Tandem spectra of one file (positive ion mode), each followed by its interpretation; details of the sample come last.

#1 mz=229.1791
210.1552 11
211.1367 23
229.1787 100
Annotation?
The ion is C13H25O3+. Another ion of the same compound would help confirm this. It comes off at 5.1 min.

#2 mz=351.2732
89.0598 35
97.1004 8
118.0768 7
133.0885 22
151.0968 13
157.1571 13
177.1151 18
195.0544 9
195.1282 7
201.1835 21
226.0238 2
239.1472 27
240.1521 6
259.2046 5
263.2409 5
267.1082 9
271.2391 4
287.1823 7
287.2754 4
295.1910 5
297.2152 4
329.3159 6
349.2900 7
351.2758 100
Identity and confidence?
Tentative composition C18H39O6+. It comes off at 5.2 min.

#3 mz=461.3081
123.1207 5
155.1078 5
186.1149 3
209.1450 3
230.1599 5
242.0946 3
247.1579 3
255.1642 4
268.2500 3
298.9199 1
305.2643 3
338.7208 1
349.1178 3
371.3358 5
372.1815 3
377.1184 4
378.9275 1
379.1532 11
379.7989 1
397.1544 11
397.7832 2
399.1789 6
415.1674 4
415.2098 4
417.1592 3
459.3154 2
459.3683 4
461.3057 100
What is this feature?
The ion is C22H46NaO8+. Another ion of the same compound would help confirm this. It comes off at 5.2 min.

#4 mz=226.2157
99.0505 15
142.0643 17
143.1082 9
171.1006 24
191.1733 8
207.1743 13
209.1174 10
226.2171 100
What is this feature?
The ion is C14H28NO+. This scan alone may not settle the call. It comes off at 5.3 min.

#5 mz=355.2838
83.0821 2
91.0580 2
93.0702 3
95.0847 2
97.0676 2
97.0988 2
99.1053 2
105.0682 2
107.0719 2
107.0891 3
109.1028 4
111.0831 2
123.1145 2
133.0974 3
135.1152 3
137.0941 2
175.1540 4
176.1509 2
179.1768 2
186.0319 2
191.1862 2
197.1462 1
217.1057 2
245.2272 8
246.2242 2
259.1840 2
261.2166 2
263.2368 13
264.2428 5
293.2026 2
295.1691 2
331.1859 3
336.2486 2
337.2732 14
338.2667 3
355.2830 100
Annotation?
The ion is C21H39O4+. It comes off at 5.7 min.

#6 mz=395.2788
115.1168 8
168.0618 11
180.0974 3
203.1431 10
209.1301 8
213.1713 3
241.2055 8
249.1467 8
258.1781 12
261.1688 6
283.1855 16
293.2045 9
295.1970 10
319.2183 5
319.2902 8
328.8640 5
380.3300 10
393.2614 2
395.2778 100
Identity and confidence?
Tentative composition C21H40NaO5+. Another ion of the same compound would help confirm this. It comes off at 5.8 min.

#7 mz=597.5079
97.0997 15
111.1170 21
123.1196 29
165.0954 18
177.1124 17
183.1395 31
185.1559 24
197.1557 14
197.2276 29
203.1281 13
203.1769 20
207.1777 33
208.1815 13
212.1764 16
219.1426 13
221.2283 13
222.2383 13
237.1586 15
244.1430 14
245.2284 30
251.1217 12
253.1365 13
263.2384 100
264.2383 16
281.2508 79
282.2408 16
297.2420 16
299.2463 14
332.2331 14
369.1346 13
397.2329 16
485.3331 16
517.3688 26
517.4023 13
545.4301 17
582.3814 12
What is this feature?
Tentative composition C36H69O6+. Much of the strong signal is not assigned to this ion. It comes off at 6.2 min.

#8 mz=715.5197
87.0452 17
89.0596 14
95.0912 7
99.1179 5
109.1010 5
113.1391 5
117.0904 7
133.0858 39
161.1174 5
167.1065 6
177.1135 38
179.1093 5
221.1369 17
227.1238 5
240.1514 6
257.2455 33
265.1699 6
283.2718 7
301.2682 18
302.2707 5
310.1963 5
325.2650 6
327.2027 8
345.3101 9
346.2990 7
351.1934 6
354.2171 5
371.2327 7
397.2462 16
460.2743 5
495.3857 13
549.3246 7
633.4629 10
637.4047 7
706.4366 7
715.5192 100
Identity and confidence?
Likely formula C36H74O13 ([M+H]+, ion C36H75O13+). Class: Organooxygen compounds. Estimated probability 0.82. It comes off at 6.6 min.
Peaks:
m/z 87.0452 C4H7O2+
m/z 89.0596 C4H9O2+
m/z 99.1179 C7H15+
m/z 109.1010 C8H13+
m/z 117.0904 C6H13O2+
m/z 133.0858 C6H13O3+
m/z 161.1174 C8H17O3+
m/z 167.1065 C10H15O2+
m/z 221.1369 C10H21O5+
m/z 257.2455 C16H33O2+
m/z 327.2027 C14H31O8+
m/z 351.1934 C23H27O3+
m/z 495.3857 C26H55O8+
m/z 715.5192 C36H75O13+ precursor
Candidates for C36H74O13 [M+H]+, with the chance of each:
CCCCCCCCCCCCOCCOCCOCCOCCOCCOCCOCCOCCOCCOCCOCCOCCO: 0.47
CCCCCCCCCCCCOCCCOCOCCOCCOCCOCCOCCOCCOCCOCCOCCOCCO: 0.04
not listed: 0.49

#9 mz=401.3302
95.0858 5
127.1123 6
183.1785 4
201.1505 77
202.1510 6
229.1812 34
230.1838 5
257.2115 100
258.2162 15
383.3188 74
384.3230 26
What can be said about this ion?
Neutral losses: H2O to 383.3188. Fragments with one fitting formula: 127.1123 C8H15O+. Formula: undetermined. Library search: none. It comes off at 8.2 min.

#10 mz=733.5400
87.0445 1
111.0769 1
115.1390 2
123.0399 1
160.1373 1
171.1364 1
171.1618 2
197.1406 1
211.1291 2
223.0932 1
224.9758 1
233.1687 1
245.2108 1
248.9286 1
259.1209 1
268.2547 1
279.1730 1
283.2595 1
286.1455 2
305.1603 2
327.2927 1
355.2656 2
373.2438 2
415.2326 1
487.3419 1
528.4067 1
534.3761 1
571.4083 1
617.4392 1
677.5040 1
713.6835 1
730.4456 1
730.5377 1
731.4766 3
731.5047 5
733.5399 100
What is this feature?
Tentative composition C38H78NaO11+. Another ion of the same compound would help confirm this. It comes off at 8.2 min.

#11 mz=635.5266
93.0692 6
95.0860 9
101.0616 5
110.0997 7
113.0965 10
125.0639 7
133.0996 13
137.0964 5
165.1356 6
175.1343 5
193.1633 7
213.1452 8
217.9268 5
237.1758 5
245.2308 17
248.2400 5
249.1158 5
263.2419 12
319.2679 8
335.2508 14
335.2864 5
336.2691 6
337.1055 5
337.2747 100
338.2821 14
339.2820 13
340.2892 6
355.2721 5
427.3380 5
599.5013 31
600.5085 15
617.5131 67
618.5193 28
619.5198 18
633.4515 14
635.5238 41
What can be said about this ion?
Likely formula C39H70O6 ([M+H]+, ion C39H71O6+). Class: Glycerolipids. Estimated probability 0.79. It comes off at 8.4 min.
Peaks:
m/z 93.0692 C7H9+
m/z 95.0860 C7H11+
m/z 113.0965 C7H13O+
m/z 133.0996 C10H13+
m/z 137.0964 C9H13O+
m/z 337.2747 C21H37O3+
m/z 427.3380 C25H47O5+
m/z 599.5013 C39H67O4+
m/z 617.5131 C39H69O5+
m/z 635.5238 C39H71O6+ precursor

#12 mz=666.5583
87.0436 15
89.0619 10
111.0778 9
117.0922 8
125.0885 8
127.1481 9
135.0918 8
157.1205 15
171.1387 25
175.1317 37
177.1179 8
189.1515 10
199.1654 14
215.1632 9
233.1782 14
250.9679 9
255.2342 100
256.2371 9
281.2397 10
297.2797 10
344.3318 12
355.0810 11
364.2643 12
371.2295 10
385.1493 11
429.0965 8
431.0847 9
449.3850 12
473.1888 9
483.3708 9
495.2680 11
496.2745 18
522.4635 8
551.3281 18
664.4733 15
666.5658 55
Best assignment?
Fragments with one fitting formula: 171.1387 C10H19O2+, 127.1481 C9H19+, 87.0436 C4H7O2+. Formula: undetermined. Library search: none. It comes off at 9.1 min.

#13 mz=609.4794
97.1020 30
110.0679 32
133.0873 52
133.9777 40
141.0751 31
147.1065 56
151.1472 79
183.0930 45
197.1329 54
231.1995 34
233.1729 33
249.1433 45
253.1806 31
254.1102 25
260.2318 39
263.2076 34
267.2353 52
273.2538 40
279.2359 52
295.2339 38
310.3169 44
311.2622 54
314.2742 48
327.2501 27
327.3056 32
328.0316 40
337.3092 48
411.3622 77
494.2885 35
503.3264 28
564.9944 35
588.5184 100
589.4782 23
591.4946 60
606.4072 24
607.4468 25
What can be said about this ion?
Fragments with one fitting formula: 97.1020 C7H13+. Formula: undetermined. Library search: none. It comes off at 9.3 min.

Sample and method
Species: Homo sapiens
Mass spectrometer: maXis
Preparation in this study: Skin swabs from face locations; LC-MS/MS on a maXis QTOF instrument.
Material: facial skin swab
Treatment: Colgate facial cleanser
Time: day 14, 24 hours after use
Project: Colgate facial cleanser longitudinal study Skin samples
Keywords: Facial cleanser, skin, temporal
Repository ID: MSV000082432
